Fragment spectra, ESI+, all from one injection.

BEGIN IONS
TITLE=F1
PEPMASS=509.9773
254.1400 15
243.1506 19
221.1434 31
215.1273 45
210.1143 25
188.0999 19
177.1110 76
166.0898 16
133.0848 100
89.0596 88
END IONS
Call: Low-mass fragments fit 89.0596 C4H9O2+. Commonly read as 89.0596 (polyethylene glycol unit), though other structures fit. Formula: undetermined. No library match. Observed at 3.7 min.

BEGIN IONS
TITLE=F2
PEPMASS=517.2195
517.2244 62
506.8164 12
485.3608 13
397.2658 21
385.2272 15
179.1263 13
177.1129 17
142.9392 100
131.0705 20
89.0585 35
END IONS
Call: Low-mass fragments fit 131.0705 C6H11O3+, 89.0585 C4H9O2+. Commonly read as 89.0585 (polyethylene glycol unit), though other structures fit. Formula: undetermined. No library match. Observed at 4.4 min.

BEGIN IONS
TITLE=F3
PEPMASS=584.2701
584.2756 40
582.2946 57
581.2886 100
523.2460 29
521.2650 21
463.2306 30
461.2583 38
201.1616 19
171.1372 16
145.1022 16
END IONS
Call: Best ion formula, uncertain: C27H44NaO12+. The selected precursor is its M+1 isotope peak. Observed at 5.5 min.

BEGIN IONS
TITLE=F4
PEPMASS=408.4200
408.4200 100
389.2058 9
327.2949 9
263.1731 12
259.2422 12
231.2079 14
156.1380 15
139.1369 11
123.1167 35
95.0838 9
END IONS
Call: Low-mass fragments fit 123.1167 C9H15+. Formula: undetermined. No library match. Observed at 9.6 min.

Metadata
Organism or sample type: Homo sapiens
Instrument: maXis impact HD
Method: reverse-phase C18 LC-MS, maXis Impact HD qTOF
Extract: 90% ethanol-water
Material: stool (fecal swab)
Title: American Gut Phase 1 - Metabolomics
